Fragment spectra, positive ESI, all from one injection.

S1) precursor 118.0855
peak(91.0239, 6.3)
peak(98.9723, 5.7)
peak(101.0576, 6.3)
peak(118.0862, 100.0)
The ion is C5H12NO2+. This scan alone may not settle the call. It comes off at 23 s.

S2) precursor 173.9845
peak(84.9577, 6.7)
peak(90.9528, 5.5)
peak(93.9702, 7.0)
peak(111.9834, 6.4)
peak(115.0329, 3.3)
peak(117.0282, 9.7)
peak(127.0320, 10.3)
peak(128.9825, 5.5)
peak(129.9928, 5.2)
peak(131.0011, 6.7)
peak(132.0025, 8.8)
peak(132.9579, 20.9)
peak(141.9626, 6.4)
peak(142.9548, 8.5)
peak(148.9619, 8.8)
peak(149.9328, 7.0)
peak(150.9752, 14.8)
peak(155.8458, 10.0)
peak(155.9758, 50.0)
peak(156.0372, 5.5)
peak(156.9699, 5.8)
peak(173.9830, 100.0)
Reads as inorganic or metal-containing ion. This scan alone may not settle the call. It comes off at 19 s.

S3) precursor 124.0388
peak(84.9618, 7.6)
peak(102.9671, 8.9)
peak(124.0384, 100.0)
Ion formula probably C6H6NO2+. It comes off at 20 s.

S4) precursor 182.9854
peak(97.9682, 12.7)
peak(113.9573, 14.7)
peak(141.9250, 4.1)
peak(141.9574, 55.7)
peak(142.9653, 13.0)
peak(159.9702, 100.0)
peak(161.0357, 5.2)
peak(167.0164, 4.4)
Reads as inorganic or metal-containing ion. It comes off at 18 s.

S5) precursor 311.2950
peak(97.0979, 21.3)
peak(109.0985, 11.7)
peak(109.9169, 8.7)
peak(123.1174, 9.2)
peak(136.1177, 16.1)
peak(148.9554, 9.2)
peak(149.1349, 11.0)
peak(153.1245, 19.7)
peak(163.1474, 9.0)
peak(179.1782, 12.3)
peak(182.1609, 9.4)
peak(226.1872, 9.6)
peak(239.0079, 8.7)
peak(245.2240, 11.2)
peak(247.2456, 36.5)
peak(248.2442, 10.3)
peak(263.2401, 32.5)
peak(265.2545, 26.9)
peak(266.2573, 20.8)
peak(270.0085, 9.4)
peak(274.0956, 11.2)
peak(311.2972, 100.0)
The ion is C20H39O2+. It comes off at 18 s.

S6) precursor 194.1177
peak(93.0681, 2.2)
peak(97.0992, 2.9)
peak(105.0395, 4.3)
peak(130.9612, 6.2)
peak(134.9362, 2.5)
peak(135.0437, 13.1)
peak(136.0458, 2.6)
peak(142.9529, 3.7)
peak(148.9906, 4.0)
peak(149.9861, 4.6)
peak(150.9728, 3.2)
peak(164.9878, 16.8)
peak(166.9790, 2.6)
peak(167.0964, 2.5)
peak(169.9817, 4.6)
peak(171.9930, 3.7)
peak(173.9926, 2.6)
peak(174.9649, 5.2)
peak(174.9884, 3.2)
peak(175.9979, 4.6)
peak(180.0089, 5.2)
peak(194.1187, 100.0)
Ion formula probably C11H16NO2+. This scan alone may not settle the call. It comes off at 22 s.

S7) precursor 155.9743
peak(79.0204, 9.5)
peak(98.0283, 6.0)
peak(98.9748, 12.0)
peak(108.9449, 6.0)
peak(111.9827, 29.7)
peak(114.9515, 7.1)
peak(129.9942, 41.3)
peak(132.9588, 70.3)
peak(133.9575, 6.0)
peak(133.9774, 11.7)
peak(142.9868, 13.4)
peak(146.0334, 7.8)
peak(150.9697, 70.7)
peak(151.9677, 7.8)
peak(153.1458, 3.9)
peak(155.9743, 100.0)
Reads as inorganic or metal-containing ion. It comes off at 21 s.

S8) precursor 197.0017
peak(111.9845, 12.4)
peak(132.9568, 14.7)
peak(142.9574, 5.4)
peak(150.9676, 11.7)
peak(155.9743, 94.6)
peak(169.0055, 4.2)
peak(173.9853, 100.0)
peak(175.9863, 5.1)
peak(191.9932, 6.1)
Reads as inorganic or metal-containing ion. It comes off at 24 s.

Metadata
Mass spectrometer: maXis
Run type: blank
Project: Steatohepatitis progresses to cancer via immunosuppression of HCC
Tags: HCC, NAFLD, NASH
